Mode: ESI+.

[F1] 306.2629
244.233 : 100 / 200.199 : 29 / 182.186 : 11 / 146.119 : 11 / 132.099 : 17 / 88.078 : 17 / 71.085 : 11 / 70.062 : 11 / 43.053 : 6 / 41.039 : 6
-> Fragments with one fitting formula: 71.085 C5H11+, 43.053 C3H7+, 41.039 C3H5+. Retention 53 s.

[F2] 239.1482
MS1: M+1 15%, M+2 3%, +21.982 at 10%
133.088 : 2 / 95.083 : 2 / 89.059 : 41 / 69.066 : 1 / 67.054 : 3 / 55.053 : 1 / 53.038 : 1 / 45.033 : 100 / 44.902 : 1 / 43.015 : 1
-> Tentatively pentaethylene glycol, OCCOCCOCCOCCOCCO (C10H22O6, [M+H]+). Class: Organooxygen compounds. (p = 0.66). Retention 54 s.
Candidates for C10H22O6 [M+H]+, with the chance of each: pentaethylene glycol, OCCOCCOCCOCCOCCO: 66%; something else: 34%
Peaks: 45.033 = C2H5O+; 89.059 = C4H9O2+

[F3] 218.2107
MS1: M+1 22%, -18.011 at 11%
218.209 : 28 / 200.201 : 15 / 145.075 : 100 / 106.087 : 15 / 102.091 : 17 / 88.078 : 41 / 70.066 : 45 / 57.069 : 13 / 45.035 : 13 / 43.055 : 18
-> Likely formula C12H27NO2 ([M+H]+, ion C12H28NO2+). Some main peaks are unassigned, so the spectrum may be mixed. Retention 55 s.

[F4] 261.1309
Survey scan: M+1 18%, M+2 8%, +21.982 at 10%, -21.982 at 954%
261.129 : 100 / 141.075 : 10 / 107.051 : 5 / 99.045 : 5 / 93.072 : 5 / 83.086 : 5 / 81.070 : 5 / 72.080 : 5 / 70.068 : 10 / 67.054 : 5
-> Ion formula C10H22NaO6+; adduct and structure open. Another ion of the same compound would help confirm this. Retention 55 s.

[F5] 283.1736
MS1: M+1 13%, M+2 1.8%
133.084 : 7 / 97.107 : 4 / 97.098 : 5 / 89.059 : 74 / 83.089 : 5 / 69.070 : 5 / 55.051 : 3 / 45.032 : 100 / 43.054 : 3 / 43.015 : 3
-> Tentatively Hexaethylene glycol, OCCOCCOCCOCCOCCOCCO (C12H26O7, [M+H]+). Class: Organooxygen compounds. (p = 0.70). Retention 56 s.
Candidates for C12H26O7 [M+H]+, with the chance of each: Hexaethylene glycol, OCCOCCOCCOCCOCCOCCO: 70%; something else: 30%
Peaks: 45.032 = C2H5O+; 69.070 = C5H9+; 89.059 = C4H9O2+; 133.084 = C6H13O3+

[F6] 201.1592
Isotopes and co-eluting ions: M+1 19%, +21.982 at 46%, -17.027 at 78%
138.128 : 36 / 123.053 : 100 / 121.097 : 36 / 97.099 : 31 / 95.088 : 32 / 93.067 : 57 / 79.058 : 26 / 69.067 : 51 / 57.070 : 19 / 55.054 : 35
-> Ion formula probably C10H21N2O2+. Another ion of the same compound would help confirm this. Some main peaks are unassigned, so the spectrum may be mixed. Retention 56 s.

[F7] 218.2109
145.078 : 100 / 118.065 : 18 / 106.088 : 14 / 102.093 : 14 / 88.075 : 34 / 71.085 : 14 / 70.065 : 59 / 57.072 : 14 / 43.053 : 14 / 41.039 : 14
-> Likely formula C12H27NO2 ([M+H]+, ion C12H28NO2+). Retention 56 s.

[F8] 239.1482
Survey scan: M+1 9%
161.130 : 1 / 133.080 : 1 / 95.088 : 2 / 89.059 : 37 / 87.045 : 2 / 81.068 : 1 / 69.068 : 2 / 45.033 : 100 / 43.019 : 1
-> Tentatively pentaethylene glycol, OCCOCCOCCOCCOCCO (C10H22O6, [M+H]+). (p = 0.51). Retention 56 s.
Candidates for C10H22O6 [M+H]+, with the chance of each: pentaethylene glycol, OCCOCCOCCOCCOCCO: 51%; something else: 49%
Peaks: 45.033 = C2H5O+; 89.059 = C4H9O2+

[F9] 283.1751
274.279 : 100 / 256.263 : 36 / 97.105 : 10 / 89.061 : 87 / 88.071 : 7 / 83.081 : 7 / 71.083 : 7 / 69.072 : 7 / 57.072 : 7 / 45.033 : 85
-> Ion formula C12H27O7+; adduct and structure open. This scan alone may not settle the call. Some main peaks are unassigned, so the spectrum may be mixed. Retention 57 s.

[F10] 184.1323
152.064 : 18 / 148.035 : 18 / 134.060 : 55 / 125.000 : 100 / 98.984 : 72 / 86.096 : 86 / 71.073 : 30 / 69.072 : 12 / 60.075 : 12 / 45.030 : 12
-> Ion formula probably C10H18NO2+. This scan alone may not settle the call. Some main peaks are unassigned, so the spectrum may be mixed. The spectrum may be mixed. Retention 57 s.

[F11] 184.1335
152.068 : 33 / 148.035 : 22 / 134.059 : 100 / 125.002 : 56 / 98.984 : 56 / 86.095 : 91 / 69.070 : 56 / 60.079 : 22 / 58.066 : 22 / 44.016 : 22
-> Ion formula probably C10H18NO2+. Some main peaks are unassigned, so the spectrum may be mixed. The spectrum may be mixed. Retention 59 s.

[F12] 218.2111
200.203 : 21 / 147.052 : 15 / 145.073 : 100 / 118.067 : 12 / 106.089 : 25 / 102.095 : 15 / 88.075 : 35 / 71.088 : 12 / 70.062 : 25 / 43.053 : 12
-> Fragments with one fitting formula: 88.075 C4H10NO+, 43.053 C3H7+. Retention 59 s.

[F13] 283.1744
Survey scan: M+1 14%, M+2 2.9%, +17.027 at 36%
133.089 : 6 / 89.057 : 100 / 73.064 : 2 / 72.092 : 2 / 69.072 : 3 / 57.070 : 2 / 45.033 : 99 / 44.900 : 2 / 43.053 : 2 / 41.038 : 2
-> Ion formula C12H27O7+; adduct and structure open. This scan alone may not settle the call. Some main peaks are unassigned, so the spectrum may be mixed. Retention 60 s.

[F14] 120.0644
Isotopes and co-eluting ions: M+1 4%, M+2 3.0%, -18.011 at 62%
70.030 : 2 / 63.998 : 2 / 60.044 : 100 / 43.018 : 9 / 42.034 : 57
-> Tentatively COC(=O)C(N)CO (C4H9NO3, [M+H]+). Class: Carboxylic acids and derivatives. (p = 0.62). Retention 60 s.
Candidates for C4H9NO3 [M+H]+, with the chance of each: COC(=O)C(N)CO: 62%; something else: 38%
Peaks: 42.034 = C2H4N+ loss of C2H6O3; 43.018 = C2H3O+ loss of C2H7NO2; 60.044 = C2H6NO+ loss of C2H4O2

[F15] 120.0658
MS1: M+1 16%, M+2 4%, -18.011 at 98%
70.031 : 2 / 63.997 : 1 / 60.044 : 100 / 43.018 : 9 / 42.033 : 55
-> Mass differences fit C2H4O2 to 60.044. Fragments with one fitting formula: 60.044 C2H6NO+, 43.018 C2H3O+, 42.033 C2H4N+. Retention 61 s.

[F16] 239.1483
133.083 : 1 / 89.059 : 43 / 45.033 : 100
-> Tentatively pentaethylene glycol, OCCOCCOCCOCCOCCO (C10H22O6, [M+H]+). (p = 0.66). Retention 61 s.
Candidates for C10H22O6 [M+H]+, with the chance of each: pentaethylene glycol, OCCOCCOCCOCCOCCO: 66%; something else: 34%
Peaks: 45.033 = C2H5O+; 89.059 = C4H9O2+

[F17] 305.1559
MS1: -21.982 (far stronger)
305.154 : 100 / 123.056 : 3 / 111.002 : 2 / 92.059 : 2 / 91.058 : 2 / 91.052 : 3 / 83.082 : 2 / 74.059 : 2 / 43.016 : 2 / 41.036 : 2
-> Ion formula C12H26NaO7+; adduct and structure open. Another ion of the same compound would help confirm this. Retention 62 s.

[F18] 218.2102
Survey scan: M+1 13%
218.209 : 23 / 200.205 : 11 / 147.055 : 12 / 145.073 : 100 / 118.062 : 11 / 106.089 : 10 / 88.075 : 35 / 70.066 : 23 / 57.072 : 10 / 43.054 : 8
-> Likely formula C12H27NO2 ([M+H]+, ion C12H28NO2+). Some main peaks are unassigned, so the spectrum may be mixed. Retention 62 s.

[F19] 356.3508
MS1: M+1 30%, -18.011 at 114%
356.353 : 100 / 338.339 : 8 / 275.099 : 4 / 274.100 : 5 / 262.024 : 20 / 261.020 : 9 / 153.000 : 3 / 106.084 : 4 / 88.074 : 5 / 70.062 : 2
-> Ion formula probably C22H46NO2+. Retention 62 s.

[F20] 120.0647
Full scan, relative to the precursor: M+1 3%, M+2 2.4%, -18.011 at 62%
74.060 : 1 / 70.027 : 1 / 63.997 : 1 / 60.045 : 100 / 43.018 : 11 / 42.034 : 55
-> Tentatively COC(=O)C(N)CO (C4H9NO3, [M+H]+). (p = 0.62). Retention 63 s.
Candidates for C4H9NO3 [M+H]+, with the chance of each: COC(=O)C(N)CO: 62%; something else: 38%
Peaks: 42.034 = C2H4N+ loss of C2H6O3; 43.018 = C2H3O+ loss of C2H7NO2; 60.045 = C2H6NO+ loss of C2H4O2

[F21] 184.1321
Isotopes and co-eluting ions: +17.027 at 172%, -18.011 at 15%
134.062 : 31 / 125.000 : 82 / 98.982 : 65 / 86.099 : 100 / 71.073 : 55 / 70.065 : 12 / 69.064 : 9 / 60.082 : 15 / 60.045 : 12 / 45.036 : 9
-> Likely formula C10H18NO2 ([M]+, ion C10H18NO2+). Some main peaks are unassigned, so the spectrum may be mixed. Retention 63 s.

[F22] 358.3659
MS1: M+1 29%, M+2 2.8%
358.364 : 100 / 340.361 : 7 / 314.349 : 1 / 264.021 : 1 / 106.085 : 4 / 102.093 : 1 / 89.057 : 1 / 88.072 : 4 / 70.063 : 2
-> Ion formula probably C22H48NO2+. The call may need more than this one scan. Retention 63 s.

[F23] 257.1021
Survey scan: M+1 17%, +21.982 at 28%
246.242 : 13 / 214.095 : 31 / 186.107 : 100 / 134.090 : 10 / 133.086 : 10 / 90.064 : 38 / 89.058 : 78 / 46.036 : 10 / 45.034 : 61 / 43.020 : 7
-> Ion formula C13H13N4O2+; adduct and structure open. Class: Pteridines and derivatives. (p = 0.99). Retention 64 s.
Peaks: 45.034 = C2H5O+; 214.095 = C12H12N3O+ loss of HNCO

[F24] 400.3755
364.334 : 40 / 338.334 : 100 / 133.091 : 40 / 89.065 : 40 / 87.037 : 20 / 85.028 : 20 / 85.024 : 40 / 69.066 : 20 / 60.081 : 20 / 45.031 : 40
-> Ion formula probably C24H50NO3+. This scan alone may not settle the call. Retention 64 s.

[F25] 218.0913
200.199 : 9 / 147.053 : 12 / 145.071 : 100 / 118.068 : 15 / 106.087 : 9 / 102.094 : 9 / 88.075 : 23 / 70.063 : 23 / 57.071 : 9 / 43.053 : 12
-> Fragments with one fitting formula: 106.087 C4H12NO2+, 88.075 C4H10NO+, 70.063 C4H8N+, 57.071 C4H9+, 43.053 C3H7+. The spectrum may be mixed. Retention 65 s.

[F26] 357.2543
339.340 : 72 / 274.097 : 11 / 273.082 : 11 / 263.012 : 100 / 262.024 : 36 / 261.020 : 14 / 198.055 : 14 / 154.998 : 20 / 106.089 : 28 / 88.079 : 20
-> Unknown. The spectrum may be mixed. Retention 65 s.

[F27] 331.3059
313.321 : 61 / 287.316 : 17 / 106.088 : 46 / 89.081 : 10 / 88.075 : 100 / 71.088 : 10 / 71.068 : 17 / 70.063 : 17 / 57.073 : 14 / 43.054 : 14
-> Mass differences fit CO2 to 287.316. Fragments with one fitting formula: 88.075 C4H10NO+, 70.063 C4H8N+, 43.054 C3H7+. Retention 66 s.

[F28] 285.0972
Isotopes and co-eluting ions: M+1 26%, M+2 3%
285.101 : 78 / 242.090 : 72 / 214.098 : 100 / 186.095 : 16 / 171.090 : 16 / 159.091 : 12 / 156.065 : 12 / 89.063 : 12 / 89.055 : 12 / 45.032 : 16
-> Ion formula probably C14H13N4O3+. (p = 0.53). Retention 67 s.
Peaks: 159.091 = C10H11N2+; 171.090 = C11H11N2+; 214.098 = C12H12N3O+ loss of C2HNO2; 242.090 = C13H12N3O2+ loss of HNCO; 285.101 = C14H13N4O3+ (precursor)

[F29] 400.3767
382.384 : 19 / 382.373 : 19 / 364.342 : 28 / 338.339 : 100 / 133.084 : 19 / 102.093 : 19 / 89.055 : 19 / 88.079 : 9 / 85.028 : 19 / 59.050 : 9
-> Likely formula C24H49NO3 ([M+H]+, ion C24H50NO3+). This scan alone may not settle the call. (p = 0.84). Retention 67 s.
Candidates for C24H49NO3 [M+H]+, with the chance of each: CCCCCCCCC=CCCCCCCCCN(CCO)CCOCCO: 41%; something else: 59%
Peaks: 59.050 = C3H7O+; 85.028 = C4H5O2+; 102.093 = C5H12NO+; 338.339 = C22H44NO+ loss of C2H6O2

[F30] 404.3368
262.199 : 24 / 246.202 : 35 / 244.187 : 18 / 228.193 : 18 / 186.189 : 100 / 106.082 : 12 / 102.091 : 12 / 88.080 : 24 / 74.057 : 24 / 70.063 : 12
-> Fragments with one fitting formula: 70.063 C4H8N+. Retention 67 s.

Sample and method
Sample origin: Homo sapiens
Instrument: ABI Sciex 6600 TripleTOF
Strain: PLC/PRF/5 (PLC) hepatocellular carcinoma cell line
Genotype: circLARP2 knockout
Material: Cultured cells
This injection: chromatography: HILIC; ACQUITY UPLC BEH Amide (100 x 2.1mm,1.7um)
Data set: A Mammalian Conserved Circular RNA CircLARP2 Regulates Hepatocellular Carcinoma Metastasis and Lipid Metabolism (Part 1)
